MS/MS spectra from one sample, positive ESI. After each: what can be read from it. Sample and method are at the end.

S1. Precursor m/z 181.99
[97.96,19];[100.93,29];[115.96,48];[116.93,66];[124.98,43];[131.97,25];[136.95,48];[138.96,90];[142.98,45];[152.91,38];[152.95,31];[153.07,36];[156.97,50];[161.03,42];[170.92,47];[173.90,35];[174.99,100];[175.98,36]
Likely inorganic or metal-containing ion. tR 13.7 min.

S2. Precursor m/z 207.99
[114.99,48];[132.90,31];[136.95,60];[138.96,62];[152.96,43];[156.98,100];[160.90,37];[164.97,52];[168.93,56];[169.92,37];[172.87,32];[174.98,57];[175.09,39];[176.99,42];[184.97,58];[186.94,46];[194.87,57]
Likely inorganic or metal-containing ion. tR 13.6 min.

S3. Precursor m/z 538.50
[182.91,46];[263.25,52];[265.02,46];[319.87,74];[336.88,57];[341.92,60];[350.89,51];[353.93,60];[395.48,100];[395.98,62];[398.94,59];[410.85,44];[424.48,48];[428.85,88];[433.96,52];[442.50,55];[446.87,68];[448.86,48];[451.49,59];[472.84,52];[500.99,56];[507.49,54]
Likely inorganic or metal-containing ion. tR 13.7 min.

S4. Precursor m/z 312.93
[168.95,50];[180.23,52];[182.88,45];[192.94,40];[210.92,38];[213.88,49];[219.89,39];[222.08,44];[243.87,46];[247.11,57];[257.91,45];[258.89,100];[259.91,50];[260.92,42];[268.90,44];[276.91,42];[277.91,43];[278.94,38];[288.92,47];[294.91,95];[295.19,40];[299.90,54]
Likely inorganic or metal-containing ion. tR 13.7 min.

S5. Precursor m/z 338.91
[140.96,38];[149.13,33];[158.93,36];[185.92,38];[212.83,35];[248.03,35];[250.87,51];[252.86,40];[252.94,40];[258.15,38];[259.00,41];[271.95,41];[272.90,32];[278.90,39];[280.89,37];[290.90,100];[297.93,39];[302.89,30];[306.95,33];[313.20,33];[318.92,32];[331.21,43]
Likely inorganic or metal-containing ion. tR 13.7 min.

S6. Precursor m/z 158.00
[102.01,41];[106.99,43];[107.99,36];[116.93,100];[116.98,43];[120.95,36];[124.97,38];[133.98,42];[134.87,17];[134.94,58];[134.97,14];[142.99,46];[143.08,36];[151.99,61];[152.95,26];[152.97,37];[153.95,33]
Likely inorganic or metal-containing ion. tR 14.0 min.

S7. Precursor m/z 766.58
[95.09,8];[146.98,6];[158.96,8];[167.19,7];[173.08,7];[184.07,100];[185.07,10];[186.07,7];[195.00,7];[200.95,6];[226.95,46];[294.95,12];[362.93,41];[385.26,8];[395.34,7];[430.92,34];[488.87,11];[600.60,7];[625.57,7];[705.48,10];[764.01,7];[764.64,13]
Tentative composition C44H81NO7P+. tR 12.9 min.

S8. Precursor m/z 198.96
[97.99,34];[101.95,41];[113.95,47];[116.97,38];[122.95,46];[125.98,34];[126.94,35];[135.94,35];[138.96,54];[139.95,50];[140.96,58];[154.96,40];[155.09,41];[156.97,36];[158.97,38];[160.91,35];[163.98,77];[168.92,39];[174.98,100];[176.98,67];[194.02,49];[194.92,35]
Likely inorganic or metal-containing ion. tR 13.4 min.

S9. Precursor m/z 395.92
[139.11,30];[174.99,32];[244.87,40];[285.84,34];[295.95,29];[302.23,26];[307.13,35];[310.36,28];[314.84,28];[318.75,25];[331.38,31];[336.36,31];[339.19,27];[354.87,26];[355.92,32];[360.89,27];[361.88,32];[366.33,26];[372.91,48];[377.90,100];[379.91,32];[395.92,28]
Likely inorganic or metal-containing ion. tR 14.0 min.

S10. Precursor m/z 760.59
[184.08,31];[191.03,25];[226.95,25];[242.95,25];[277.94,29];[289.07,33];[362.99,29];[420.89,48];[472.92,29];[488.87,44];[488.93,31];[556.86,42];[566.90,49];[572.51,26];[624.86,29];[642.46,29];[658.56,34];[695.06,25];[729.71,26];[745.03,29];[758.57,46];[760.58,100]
Tentative composition C42H83NO8P+. tR 12.7 min.

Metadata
Species named by the depositors: Bryozoan and Tunicates
Instrument: maXis
Preparation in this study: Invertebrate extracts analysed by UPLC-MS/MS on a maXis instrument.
Study design: Extracts of bryozoan and tunicate invertebrates from a reef were profiled by UPLC-MS/MS for molecular networking.
Sample: material: invertebrate extract (bryozoan or tunicate); method: UPLC-MS/MS, maXis
Title: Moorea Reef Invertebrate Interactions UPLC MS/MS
